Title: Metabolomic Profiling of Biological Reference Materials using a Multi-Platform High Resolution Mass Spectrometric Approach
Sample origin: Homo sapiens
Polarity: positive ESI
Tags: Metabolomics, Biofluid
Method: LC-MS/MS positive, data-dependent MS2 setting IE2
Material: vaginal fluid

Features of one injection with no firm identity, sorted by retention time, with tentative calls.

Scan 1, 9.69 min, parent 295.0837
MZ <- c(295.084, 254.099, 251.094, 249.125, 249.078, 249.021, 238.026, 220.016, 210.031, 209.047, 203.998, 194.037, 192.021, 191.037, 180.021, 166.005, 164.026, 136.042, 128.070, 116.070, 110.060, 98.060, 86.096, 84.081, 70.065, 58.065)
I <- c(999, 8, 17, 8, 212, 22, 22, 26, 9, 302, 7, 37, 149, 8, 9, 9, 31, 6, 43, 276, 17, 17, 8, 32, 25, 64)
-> Main product ions: 249.078 C13H14ClN2O+, 209.047 C10H10ClN2O+, 192.021 C10H7ClNO+, 128.070 C6H10NO2+, 116.070 C5H10NO2+, 58.065 C3H8N+. Ion C14H16ClN2O3+, likely [M+H]+ of C14H15ClN2O3; structure open.

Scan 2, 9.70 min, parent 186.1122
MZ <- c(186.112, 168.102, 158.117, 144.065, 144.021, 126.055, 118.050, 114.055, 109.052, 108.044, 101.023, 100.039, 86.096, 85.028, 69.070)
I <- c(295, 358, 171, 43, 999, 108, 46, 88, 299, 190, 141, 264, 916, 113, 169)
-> Ion formula C9H16NO3+; adduct and structure open.

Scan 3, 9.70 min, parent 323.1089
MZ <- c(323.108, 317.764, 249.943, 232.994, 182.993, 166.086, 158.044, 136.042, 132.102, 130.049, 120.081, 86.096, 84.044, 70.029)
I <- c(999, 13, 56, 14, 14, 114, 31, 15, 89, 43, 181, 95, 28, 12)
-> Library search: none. Ranked ion formulas (unconfirmed): C12H23N2O4S2+ (score 0.57, explains 79%). If right, neutral C12H22N2O4S2, [M+H]+. Under C12H23N2O4S2+: assigned ions: 166.086 C9H12NO2+, 158.044 C6H8NO4+, 132.102 C6H14NO2+, 130.049 C5H8NO3+, 120.081 C8H10N+, 86.096 C5H12N+.

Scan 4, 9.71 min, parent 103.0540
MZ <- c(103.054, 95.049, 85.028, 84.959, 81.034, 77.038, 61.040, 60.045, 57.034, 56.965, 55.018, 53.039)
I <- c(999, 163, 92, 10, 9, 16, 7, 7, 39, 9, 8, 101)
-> Fragment formulas: 77.038 C6H5+, 53.039 C4H5+. Ion formula C8H7+; adduct and structure open.

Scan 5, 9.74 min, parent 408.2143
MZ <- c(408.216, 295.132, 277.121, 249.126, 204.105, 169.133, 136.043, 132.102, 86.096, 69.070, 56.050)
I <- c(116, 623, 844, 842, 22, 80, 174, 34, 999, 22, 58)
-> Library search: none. Ranked ion formulas (unconfirmed): C17H34N3O6S+ (score 0.08, explains 98%). By mass alone: 169.133 C9H17N2O+, 86.096 C5H12N+, 56.050 C3H6N+.

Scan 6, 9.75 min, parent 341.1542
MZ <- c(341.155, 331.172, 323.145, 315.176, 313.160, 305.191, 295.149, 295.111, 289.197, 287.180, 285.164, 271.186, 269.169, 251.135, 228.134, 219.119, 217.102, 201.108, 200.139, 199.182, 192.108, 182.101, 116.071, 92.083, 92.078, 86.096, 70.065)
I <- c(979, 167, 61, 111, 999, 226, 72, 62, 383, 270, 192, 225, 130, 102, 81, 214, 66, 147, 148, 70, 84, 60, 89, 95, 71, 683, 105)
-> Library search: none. Formula: undetermined. Mass differences fit CO to 313.160. By mass alone: 116.071 C5H10NO2+, 86.096 C5H12N+, 70.065 C4H8N+.

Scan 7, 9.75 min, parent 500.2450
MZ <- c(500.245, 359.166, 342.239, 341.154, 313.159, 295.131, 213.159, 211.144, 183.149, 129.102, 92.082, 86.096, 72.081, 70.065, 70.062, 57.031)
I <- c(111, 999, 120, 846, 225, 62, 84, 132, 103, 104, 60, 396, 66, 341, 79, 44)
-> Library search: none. Formula: undetermined. By mass alone: 129.102 C6H13N2O+, 86.096 C5H12N+, 72.081 C4H10N+, 70.065 C4H8N+.

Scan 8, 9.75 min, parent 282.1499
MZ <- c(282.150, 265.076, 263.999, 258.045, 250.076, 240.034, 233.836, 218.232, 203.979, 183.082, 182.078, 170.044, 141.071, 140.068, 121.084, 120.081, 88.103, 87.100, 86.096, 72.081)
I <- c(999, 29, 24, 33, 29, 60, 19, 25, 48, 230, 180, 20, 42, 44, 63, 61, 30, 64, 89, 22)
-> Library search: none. Formula: undetermined. By mass alone: 120.081 C8H10N+, 86.096 C5H12N+, 72.081 C4H10N+.

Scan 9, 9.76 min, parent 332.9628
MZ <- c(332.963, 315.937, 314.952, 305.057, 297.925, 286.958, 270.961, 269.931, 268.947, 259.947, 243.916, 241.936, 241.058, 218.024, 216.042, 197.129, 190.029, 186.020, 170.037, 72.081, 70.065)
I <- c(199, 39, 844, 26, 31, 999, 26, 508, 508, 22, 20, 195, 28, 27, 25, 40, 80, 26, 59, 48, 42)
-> Tentative composition C11H11BrClN2O3+.

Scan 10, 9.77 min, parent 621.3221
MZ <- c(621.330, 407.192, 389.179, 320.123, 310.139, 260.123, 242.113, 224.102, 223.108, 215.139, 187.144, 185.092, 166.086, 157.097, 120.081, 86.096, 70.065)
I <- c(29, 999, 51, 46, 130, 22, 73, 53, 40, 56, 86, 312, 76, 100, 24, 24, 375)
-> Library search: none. Formula: undetermined. By mass alone: 157.097 C7H13N2O2+, 70.065 C4H8N+.

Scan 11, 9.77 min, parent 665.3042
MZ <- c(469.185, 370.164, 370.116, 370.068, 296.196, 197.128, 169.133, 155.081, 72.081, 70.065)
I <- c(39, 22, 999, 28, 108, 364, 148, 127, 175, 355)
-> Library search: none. Formula: undetermined. By mass alone: 169.133 C9H17N2O+, 155.081 C7H11N2O2+, 72.081 C4H10N+, 70.065 C4H8N+.

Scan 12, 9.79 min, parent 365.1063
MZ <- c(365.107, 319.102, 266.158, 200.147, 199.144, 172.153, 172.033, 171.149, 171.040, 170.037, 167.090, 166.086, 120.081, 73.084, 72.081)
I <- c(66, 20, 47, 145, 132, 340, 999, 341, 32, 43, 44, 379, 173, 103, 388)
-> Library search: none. Formula: undetermined. By mass alone: 120.081 C8H10N+, 72.081 C4H10N+.

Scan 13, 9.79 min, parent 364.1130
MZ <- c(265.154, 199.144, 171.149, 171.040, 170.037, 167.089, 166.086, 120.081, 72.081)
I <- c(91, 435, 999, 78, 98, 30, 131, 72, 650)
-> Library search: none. Formula: undetermined. By mass alone: 171.040 C6H7N2O4+, 120.081 C8H10N+, 72.081 C4H10N+.

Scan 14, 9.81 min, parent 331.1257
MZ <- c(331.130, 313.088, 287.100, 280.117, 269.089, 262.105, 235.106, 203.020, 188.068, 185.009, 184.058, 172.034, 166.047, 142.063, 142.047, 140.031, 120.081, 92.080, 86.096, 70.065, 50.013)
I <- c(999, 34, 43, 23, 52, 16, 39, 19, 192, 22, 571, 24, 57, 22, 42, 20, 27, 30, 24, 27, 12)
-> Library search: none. Ranked ion formulas (unconfirmed): C15H20N2NaO5+ (score 0.12, explains 80%).

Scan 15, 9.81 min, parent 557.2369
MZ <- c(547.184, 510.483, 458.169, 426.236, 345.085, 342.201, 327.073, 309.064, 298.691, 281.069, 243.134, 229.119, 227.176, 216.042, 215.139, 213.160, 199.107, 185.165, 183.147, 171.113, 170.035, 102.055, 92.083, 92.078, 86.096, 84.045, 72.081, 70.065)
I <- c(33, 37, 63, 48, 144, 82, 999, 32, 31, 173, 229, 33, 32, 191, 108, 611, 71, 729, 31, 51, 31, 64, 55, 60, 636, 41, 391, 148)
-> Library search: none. Formula: undetermined. By mass alone: 171.113 C8H15N2O2+, 102.055 C4H8NO2+, 86.096 C5H12N+, 72.081 C4H10N+, 70.065 C4H8N+.

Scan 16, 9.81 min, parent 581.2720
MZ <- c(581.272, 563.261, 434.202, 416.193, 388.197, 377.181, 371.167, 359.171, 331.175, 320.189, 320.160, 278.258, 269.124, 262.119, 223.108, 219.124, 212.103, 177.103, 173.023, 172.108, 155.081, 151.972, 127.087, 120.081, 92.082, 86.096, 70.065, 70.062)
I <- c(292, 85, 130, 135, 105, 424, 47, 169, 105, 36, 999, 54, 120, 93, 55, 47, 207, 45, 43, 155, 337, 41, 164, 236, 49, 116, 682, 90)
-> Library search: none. Formula: undetermined. By mass alone: 172.108 C7H14N3O2+, 155.081 C7H11N2O2+, 127.087 C6H11N2O+, 120.081 C8H10N+, 86.096 C5H12N+, 70.065 C4H8N+.

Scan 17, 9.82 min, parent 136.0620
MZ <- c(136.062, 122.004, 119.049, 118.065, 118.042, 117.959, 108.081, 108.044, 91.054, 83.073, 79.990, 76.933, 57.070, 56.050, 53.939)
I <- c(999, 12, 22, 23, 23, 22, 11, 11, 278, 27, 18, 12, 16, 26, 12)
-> Ion formula C5H6N5+; adduct and structure open.

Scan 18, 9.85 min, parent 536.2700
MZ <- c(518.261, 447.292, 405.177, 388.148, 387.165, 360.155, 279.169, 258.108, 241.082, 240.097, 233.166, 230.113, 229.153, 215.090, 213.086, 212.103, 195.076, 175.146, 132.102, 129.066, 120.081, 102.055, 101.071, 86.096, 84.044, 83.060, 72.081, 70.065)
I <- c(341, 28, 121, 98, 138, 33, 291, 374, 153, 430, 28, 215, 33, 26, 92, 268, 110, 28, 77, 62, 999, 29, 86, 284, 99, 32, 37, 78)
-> Tentative composition C25H38N5O8+. This ion alone may not settle the call.

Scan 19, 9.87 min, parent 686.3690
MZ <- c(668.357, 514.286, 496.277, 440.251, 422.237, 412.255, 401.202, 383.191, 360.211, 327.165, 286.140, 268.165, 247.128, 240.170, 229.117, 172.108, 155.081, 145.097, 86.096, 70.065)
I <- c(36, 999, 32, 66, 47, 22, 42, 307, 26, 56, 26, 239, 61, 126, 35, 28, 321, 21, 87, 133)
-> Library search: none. Formula: undetermined. By mass alone: 155.081 C7H11N2O2+, 86.096 C5H12N+, 70.065 C4H8N+.
